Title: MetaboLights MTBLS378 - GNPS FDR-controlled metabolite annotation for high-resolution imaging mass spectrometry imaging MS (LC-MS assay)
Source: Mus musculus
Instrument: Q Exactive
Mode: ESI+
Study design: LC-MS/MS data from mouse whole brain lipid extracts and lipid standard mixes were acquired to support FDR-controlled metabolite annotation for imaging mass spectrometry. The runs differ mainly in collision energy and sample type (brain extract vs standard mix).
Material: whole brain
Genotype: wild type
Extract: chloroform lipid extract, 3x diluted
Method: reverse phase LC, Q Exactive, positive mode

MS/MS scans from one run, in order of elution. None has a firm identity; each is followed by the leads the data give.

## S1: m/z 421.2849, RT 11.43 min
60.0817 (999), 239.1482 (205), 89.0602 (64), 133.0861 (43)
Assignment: Ranked ion formulas (unconfirmed): C27H37N2O2+ 0.59. If right, neutral C27H36N2O2, [M+H]+. By mass alone: 89.0602 C4H9O2+, 60.0817 C3H10N+.

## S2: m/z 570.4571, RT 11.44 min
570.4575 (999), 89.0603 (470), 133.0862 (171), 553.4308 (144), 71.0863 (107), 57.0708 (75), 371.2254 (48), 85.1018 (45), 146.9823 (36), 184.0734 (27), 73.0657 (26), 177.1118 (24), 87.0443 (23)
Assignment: [M+NH4]+ of C29H60O9; a weak lead is CCCCCCCCCCCCCOCCOCCOCCOCCOCCOCCOCCOCCO or something close to it. (p = 0.53).
Annotated peaks: m/z 57.0708 C4H9+; m/z 71.0863 C5H11+; m/z 73.0657 C4H9O+; m/z 85.1018 C6H13+; m/z 87.0443 C4H7O2+; m/z 89.0603 C4H9O2+; m/z 133.0862 C6H13O3+; m/z 570.4575 C29H64NO9+ precursor
Candidates for C29H60O9 [M+NH4]+, with the chance of each: CCCCCCCCCCCCCOCCOCCOCCOCCOCCOCCOCCOCCO 0.53; CC(C)CCCCCCCCCCOCCOCCOCCOCCOCCOCCOCCOCCO 0.05; CCCCCCCCCCCC(C)OCCOCCOCCOCCOCCOCCOCCOCCO 0.04; not listed 0.38

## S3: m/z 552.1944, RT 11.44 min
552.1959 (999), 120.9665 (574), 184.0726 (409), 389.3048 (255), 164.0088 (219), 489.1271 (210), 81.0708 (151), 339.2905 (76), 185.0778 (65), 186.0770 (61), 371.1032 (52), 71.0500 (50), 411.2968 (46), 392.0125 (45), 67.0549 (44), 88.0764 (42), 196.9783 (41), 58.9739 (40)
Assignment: By mass alone: 88.0764 C4H10NO+, 81.0708 C6H9+, 71.0500 C4H7O+, 67.0549 C5H7+.
